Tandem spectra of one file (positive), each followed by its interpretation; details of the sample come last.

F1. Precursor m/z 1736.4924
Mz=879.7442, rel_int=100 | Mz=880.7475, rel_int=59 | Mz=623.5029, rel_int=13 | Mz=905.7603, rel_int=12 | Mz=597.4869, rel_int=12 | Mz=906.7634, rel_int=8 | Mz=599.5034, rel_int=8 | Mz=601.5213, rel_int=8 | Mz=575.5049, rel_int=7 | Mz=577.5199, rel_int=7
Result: Composition C110H200NaO12+; not identified further. This ion alone may not settle the call. Some main peaks are unassigned, so the spectrum may be mixed. Eluted at 20.8 min. CE 27.5.

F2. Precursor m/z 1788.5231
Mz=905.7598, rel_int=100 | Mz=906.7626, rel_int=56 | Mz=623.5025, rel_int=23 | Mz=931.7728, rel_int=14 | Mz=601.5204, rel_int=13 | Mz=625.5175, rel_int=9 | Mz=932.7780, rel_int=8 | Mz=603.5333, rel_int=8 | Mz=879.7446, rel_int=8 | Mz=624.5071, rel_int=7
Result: Ion formula probably C114H204NaO12+. This ion alone may not settle the call. Some main peaks are unassigned, so the spectrum may be mixed. Eluted at 20.8 min. CE 27.5.

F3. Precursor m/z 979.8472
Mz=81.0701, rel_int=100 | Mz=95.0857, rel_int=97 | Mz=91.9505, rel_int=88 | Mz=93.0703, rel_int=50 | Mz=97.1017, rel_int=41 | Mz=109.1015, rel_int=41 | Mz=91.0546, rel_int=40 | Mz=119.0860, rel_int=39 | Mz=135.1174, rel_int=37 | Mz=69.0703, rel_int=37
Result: Composition C63H112NO6+; not identified further. Likely class: Glycerolipids. The selected precursor is its M+1 isotope peak. Eluted at 20.8 min. CE 27.5.

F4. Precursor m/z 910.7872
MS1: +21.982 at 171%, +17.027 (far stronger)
Mz=81.0702, rel_int=100, ion=C6H9+ | Mz=95.0857, rel_int=95, ion=C7H11+ | Mz=910.7928, rel_int=81, ion=C58H104NO6+ (precursor) | Mz=83.0857, rel_int=67, ion=C6H11+ | Mz=97.1014, rel_int=64, ion=C7H13+ | Mz=109.1015, rel_int=63, ion=C8H13+ | Mz=121.1017, rel_int=58, ion=C9H13+ | Mz=628.5390, rel_int=56 | Mz=135.1176, rel_int=55, ion=C10H15+ | Mz=67.0547, rel_int=54, ion=C5H7+
Result: Ion formula probably C58H104NO6+. Eluted at 20.8 min. CE 27.5.

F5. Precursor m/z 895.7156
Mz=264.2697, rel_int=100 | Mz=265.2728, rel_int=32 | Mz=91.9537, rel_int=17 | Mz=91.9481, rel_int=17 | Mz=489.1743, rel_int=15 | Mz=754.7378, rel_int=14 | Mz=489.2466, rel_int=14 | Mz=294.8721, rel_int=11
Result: Composition C55H100KO6+; not identified further. This ion alone may not settle the call. Some main peaks are unassigned, so the spectrum may be mixed. Eluted at 20.8 min. CE 27.5.

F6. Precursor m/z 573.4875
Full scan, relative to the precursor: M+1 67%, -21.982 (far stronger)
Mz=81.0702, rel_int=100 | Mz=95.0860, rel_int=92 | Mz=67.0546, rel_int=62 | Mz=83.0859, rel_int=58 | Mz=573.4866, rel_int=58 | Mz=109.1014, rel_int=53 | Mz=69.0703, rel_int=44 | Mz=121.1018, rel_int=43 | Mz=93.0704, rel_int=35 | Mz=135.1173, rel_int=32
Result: Small ions: 135.1173 C10H15+, 121.1018 C9H13+, 109.1014 C8H13+, 95.0860 C7H11+, 93.0704 C7H9+, 83.0859 C6H11+, 81.0702 C6H9+, 69.0703 C5H9+, 67.0546 C5H7+. No formula scored well. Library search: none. Eluted at 20.8 min. CE 27.5.

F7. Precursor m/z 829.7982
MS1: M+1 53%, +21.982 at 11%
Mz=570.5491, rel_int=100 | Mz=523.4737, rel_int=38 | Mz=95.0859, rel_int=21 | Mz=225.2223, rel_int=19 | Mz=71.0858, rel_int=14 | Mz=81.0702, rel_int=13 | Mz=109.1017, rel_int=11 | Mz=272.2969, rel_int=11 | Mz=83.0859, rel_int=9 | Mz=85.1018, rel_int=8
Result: Small ions: 109.1017 C8H13+, 95.0859 C7H11+, 85.1018 C6H13+, 83.0859 C6H11+, 81.0702 C6H9+, 71.0858 C5H11+. No formula scored well. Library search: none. Eluted at 20.8 min. CE 27.5.

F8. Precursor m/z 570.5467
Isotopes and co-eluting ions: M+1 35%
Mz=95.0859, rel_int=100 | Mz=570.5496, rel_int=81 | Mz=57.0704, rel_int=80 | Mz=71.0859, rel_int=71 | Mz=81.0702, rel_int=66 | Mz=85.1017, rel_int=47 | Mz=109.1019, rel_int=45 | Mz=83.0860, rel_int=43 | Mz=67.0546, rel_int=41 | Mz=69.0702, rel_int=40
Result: Formula candidates: C35H72NO4+ 0.82. Under C35H72NO4+: fragments: 109.1019 C8H13+, 95.0859 C7H11+, 85.1017 C6H13+, 83.0860 C6H11+, 81.0702 C6H9+, 71.0859 C5H11+, 69.0702 C5H9+, 67.0546 C5H7+, 57.0704 C4H9+. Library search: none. Eluted at 20.8 min. CE 27.5.

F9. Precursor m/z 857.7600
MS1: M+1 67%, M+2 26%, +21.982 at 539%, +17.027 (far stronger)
Mz=95.0858, rel_int=100, ion=C7H11+ | Mz=81.0701, rel_int=87, ion=C6H9+ | Mz=109.1016, rel_int=61, ion=C8H13+ | Mz=601.5213, rel_int=60, ion=C39H69O4+ | Mz=83.0858, rel_int=60, ion=C6H11+ | Mz=71.0858, rel_int=48, ion=C5H11+ | Mz=67.0546, rel_int=42, ion=C5H7+ | Mz=97.1016, rel_int=42, ion=C7H13+ | Mz=313.2747, rel_int=41, ion=C19H37O3+ | Mz=545.4954, rel_int=39, ion=C36H65O3+
Result: Likely formula C55H100O6 ([M+H]+, ion C55H101O6+). Eluted at 20.8 min. CE 27.5.

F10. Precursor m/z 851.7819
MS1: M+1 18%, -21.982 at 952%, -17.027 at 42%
Mz=578.5153, rel_int=100, ion=C36H68NO4+ | Mz=577.5107, rel_int=99 | Mz=95.0858, rel_int=69, ion=C7H11+ | Mz=81.0702, rel_int=58, ion=C6H9+ | Mz=553.5110, rel_int=57 | Mz=576.5093, rel_int=45 | Mz=71.0858, rel_int=43, ion=C5H11+ | Mz=109.1016, rel_int=40, ion=C8H13+ | Mz=552.5065, rel_int=39 | Mz=554.5159, rel_int=38, ion=C34H68NO4+
Result: Ion formula probably C52H103N2O6+. This ion alone may not settle the call. Eluted at 20.8 min. CE 27.5.

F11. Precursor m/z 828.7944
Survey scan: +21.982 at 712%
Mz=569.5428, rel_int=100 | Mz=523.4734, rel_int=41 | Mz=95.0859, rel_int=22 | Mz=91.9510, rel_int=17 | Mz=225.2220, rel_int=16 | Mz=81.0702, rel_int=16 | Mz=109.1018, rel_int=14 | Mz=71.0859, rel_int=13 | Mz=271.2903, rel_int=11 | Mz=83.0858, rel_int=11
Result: Small ions: 109.1018 C8H13+, 95.0859 C7H11+, 83.0858 C6H11+, 81.0702 C6H9+, 71.0859 C5H11+. No formula scored well. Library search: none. Eluted at 20.8 min. CE 27.5.

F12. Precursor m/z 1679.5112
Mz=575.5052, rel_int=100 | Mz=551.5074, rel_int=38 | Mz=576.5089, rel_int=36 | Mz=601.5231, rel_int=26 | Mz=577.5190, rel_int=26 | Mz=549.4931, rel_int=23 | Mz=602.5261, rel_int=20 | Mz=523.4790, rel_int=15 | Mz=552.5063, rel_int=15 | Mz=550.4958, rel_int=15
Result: Composition C106H200NO12+; not identified further. This ion alone may not settle the call. Some main peaks are unassigned, so the spectrum may be mixed. Eluted at 20.8 min. CE 27.5.

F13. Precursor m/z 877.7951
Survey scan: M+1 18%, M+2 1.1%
Mz=95.0859, rel_int=100, ion=C7H11+ | Mz=578.5181, rel_int=100, ion=C36H68NO4+ | Mz=577.5117, rel_int=89 | Mz=81.0702, rel_int=88, ion=C6H9+ | Mz=579.5284, rel_int=79 | Mz=604.5300, rel_int=73, ion=C38H70NO4+ | Mz=603.5273, rel_int=69 | Mz=580.5306, rel_int=64, ion=C36H70NO4+ | Mz=83.0857, rel_int=59, ion=C6H11+ | Mz=109.1016, rel_int=57, ion=C8H13+
Result: Ion formula probably C54H105N2O6+. This ion alone may not settle the call. Eluted at 20.9 min. CE 27.5.

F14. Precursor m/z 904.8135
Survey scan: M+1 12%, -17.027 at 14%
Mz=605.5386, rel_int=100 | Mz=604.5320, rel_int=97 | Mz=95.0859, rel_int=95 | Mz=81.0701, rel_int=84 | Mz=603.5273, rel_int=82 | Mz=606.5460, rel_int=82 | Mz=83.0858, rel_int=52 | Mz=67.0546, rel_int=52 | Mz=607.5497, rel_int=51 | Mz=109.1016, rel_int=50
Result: Small ions: 109.1016 C8H13+, 95.0859 C7H11+, 83.0858 C6H11+, 81.0701 C6H9+, 67.0546 C5H7+. No formula scored well. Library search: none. Eluted at 20.9 min. CE 27.5.

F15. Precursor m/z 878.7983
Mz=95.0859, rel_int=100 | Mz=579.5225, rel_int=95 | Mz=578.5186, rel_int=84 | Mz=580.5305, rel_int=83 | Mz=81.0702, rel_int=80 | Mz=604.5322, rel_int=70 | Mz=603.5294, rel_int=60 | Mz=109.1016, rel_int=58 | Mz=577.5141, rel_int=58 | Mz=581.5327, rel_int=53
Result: Small ions: 109.1016 C8H13+, 95.0859 C7H11+, 81.0702 C6H9+. No formula scored well. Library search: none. Eluted at 20.9 min. CE 27.5.

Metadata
Sample origin: Mus musculus
MS platform: Thermo Q Exactive Orbitrap
Material: blood plasma
Medium: high-fat diet
Treatment: vehicle
Sample metadata: sample source: Plasma; chromatography: Reversed phase; Thermo Acclaim C30 (150 x 2.1mm,3um); diet: HFD
Data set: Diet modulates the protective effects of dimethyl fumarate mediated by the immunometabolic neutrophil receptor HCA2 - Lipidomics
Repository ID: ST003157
